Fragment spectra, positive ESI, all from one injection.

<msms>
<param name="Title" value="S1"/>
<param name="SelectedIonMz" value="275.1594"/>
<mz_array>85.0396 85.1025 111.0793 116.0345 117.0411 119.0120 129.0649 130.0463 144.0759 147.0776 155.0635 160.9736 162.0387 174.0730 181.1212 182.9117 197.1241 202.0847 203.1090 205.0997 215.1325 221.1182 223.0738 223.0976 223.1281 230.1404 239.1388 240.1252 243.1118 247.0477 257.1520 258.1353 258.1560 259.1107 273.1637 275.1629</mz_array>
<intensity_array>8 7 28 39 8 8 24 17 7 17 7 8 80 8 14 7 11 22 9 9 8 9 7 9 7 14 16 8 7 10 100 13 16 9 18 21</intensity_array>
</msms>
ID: Tentative composition C12H23N2O5+. RT = 1.9 min.
Structure candidates for C12H22N2O5 [M+H]+, most likely first: N(2)-(3-hydroxy-3-methylhexanoyl)-glutamine, CCCC(C)(O)CC(=O)NC(CCC(N)=O)C(=O)O (0.07) | NC(=O)CCC(NC(=O)CCCCCCO)C(=O)O (in silico) (0.04) | other (0.89)
Peak assignments: 85.0396 C3H5N2O+ | 111.0793 C7H11O+ | 116.0345 C4H6NO3+ | 129.0649 C5H9N2O2+ | 162.0387 C5H8NO5+ | 181.1212 C11H17O2+ (loss of CH6N2O3) | 223.1281 C8H19N2O5+ (loss of C4H4) | 239.1388 C12H19N2O3+ (loss of 2 H2O) | 258.1353 C12H20NO5+ (loss of NH3) | 275.1629 C12H23N2O5+ (precursor)

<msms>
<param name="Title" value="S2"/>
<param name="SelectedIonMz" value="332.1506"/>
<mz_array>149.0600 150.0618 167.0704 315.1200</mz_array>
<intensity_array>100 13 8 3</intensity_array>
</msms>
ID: Likely Diethylene glycol dibenzoate, O=C(OCCOCCOC(=O)c1ccccc1)c1ccccc1 (C18H18O5, [M+NH4]+). Class: Benzene and substituted derivatives. RT = 1.7 min.
Structure candidates for C18H18O5 [M+NH4]+, most likely first: Diethylene glycol dibenzoate, O=C(OCCOCCOC(=O)c1ccccc1)c1ccccc1 (0.72) | other (0.28)
Peak assignments: 149.0600 C9H9O2+ | 167.0704 C9H11O3+

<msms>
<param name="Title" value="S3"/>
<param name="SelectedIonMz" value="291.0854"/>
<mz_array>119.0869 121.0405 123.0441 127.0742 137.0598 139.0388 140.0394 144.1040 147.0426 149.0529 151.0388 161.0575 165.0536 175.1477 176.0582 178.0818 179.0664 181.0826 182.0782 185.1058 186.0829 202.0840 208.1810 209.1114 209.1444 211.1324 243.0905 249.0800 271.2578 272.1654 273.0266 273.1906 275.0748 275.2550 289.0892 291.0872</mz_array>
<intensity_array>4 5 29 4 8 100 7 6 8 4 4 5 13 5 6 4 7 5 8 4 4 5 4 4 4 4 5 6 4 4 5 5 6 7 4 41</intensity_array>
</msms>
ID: C15H15O6+; most likely C15H14O6 as [M+H]+. No structure assigned. Class: Flavonoids. RT = 1.7 min.
Peak assignments: 123.0441 C7H7O2+ | 127.0742 C7H11O2+ | 137.0598 C8H9O2+ | 139.0388 C7H7O3+ | 165.0536 C9H9O3+ | 291.0872 C15H15O6+ (precursor)

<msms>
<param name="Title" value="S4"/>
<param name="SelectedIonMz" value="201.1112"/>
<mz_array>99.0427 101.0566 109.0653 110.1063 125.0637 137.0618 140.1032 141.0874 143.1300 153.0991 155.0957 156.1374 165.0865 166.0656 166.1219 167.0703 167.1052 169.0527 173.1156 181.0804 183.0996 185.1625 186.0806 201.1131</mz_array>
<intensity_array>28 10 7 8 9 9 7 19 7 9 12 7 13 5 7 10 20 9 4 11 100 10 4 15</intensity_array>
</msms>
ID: Tentative composition C10H17O4+. RT = 2.0 min

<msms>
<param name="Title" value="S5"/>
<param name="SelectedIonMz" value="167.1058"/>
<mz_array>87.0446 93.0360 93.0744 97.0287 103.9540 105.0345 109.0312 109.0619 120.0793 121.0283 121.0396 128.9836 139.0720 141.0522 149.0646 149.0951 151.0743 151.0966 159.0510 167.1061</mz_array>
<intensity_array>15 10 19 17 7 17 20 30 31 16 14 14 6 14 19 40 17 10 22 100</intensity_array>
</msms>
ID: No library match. No confident formula. Precursor loses H2O to 149.0951. Fragments with one fitting formula: 87.0446 C4H7O2+. RT = 1.7 min

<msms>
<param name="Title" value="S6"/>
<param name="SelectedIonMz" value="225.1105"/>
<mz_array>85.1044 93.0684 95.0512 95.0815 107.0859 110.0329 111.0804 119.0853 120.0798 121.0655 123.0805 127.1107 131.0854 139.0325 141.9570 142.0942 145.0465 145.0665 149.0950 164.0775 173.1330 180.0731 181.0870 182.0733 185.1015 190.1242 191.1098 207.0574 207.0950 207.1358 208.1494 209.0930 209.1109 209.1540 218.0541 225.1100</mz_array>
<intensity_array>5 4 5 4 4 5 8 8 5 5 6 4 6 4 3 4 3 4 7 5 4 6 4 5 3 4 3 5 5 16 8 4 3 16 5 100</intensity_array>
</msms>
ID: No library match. No confident formula. Precursor loses C5H8O4 to 93.0684. Fragments with one fitting formula: 131.0854 C10H11+, 119.0853 C9H11+, 107.0859 C8H11+. RT = 1.9 min

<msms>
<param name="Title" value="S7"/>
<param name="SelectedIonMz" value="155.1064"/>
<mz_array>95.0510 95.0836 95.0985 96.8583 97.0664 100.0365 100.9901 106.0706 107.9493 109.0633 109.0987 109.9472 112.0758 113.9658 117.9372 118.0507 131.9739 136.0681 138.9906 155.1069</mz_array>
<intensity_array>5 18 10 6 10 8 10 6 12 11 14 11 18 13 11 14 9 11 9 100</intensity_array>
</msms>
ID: Composition C9H15O2+; not identified further. RT = 1.7 min

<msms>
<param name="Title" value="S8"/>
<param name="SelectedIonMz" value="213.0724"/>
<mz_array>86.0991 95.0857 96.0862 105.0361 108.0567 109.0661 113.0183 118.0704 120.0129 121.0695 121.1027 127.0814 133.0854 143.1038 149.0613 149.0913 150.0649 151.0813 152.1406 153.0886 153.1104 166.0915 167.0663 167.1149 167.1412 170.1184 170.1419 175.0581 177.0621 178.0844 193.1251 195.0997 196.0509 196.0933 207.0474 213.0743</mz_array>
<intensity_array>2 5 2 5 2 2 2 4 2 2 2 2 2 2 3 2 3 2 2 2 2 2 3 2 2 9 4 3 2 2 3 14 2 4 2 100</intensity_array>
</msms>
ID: Tentative composition C8H14NaO5+. This ion alone may not settle the call. RT = 1.7 min

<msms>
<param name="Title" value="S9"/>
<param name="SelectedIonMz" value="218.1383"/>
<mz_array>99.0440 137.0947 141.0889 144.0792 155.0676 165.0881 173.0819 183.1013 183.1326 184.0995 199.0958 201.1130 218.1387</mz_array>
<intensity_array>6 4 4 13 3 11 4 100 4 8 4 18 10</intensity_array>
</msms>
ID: C10H20NO4+; most likely C10H16O4 as [M+NH4]+. No structure assigned. A better scan would help confirm this. RT = 1.9 min.
Structure candidates for C10H16O4 [M+NH4]+, most likely first: 6,9-dioxo-decanoic acid, CC(=O)CCC(=O)CCCCC(=O)O (0.06) | 2-[1-(carboxymethyl)cyclohexyl]acetic acid, O=C(O)CC1(CC(=O)O)CCCCC1 (0.04) | CC12CCC3(C)C(C)(OOC3(C)O1)O2 (0.03) | other (0.87)
Peak assignments: 99.0440 C5H7O2+ | 183.1013 C10H15O3+ (loss of H2O + NH3) | 201.1130 C10H17O4+ (loss of NH3) | 218.1387 C10H20NO4+ (precursor)

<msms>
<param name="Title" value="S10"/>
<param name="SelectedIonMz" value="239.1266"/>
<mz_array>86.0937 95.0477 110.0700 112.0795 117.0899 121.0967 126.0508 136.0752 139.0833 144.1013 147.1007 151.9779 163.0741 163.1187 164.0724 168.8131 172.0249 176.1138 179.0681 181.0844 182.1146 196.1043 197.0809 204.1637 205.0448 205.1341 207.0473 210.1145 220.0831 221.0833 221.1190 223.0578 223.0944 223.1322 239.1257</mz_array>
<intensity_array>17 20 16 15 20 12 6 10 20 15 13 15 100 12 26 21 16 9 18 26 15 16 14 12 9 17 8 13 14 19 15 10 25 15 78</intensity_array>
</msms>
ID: Tentative composition C13H19O4+. A better scan would help confirm this. RT = 1.9 min

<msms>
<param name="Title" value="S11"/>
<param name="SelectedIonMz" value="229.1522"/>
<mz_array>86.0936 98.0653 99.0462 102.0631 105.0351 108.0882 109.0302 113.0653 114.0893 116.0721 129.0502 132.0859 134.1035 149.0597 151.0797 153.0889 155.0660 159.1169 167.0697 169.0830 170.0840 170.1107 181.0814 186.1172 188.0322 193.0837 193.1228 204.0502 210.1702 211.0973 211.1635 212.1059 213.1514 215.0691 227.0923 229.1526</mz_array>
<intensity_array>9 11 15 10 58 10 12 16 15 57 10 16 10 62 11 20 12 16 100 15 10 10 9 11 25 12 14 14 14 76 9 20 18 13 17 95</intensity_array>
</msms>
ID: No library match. No confident formula. RT = 1.8 min

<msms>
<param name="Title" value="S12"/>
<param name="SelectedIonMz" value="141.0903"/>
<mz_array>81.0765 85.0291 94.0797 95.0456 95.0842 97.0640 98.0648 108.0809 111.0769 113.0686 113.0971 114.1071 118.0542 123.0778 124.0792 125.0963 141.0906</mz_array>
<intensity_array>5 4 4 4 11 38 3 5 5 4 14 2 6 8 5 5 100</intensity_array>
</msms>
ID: Composition C8H13O2+; not identified further. A better scan would help confirm this. RT = 1.7 min.
Peak assignments: 85.0291 C4H5O2+ (loss of C4H8) | 95.0842 C7H11+ (loss of CH2O2) | 97.0640 C6H9O+ (loss of C2H4O) | 113.0971 C7H13O+ (loss of CO) | 141.0906 C8H13O2+ (precursor)

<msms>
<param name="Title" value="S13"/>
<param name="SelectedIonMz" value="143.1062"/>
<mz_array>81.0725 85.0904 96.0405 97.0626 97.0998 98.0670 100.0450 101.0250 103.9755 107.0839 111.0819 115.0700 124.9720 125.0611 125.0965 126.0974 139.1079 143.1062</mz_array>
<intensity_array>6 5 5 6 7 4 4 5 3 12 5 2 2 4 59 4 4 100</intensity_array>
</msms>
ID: C8H15O2+; most likely C8H14O2 as [M+H]+. No structure assigned. A better scan would help confirm this. RT = 1.6 min.
Structure candidates for C8H14O2 [M+H]+, most likely first: gamma-Octanolactone, CCCCC1CCC(=O)O1 (0.09) | 3,6-Octanedione, CCC(=O)CCC(=O)CC (0.04) | 6-methylheptane-2,5-dione, CC(=O)CCC(=O)C(C)C (0.03) | 3-methylheptane-2,6-dione, CC(=O)CCC(C)C(C)=O (0.03) | 2,5-Octanedione, CCCC(=O)CCC(C)=O (0.03) | other (0.78)
Peak assignments: 125.0965 C8H13O+ (loss of H2O) | 143.1062 C8H15O2+ (precursor)

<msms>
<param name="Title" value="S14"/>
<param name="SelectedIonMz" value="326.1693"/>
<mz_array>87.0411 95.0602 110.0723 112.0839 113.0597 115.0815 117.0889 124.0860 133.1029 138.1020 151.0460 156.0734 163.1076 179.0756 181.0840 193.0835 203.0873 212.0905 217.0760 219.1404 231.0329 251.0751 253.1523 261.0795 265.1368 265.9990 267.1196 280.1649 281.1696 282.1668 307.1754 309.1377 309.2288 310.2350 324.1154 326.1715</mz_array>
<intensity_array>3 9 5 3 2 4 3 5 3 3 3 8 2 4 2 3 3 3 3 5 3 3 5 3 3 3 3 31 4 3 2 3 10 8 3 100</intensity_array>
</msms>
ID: Tentative composition C15H24N3O5+. A better scan would help confirm this. RT = 2.0 min

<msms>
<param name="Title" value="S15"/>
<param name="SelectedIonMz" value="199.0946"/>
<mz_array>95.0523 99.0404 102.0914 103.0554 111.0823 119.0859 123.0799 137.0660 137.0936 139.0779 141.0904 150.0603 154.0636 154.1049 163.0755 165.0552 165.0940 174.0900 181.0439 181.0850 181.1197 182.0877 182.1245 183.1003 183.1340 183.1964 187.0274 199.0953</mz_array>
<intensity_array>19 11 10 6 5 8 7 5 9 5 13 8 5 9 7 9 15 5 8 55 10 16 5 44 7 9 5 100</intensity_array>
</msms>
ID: Composition C10H15O4+; not identified further. A better scan would help confirm this. RT = 2.0 min

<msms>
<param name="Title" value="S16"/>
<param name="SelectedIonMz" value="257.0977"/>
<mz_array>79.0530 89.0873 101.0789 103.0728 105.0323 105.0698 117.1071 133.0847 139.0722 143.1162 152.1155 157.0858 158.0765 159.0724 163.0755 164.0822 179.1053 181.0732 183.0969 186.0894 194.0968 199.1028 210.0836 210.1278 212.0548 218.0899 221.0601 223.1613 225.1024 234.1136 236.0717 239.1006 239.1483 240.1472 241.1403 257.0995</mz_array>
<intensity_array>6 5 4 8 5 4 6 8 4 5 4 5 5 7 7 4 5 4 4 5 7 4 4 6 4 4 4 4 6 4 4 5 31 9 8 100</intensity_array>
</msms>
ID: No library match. No confident formula. Precursor loses C2H2O3 to 183.0969. Fragments with one fitting formula: 105.0698 C8H9+. RT = 1.8 min

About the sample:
Species named by the depositors: Homo sapiens
Mass spectrometer: maXis
Preparation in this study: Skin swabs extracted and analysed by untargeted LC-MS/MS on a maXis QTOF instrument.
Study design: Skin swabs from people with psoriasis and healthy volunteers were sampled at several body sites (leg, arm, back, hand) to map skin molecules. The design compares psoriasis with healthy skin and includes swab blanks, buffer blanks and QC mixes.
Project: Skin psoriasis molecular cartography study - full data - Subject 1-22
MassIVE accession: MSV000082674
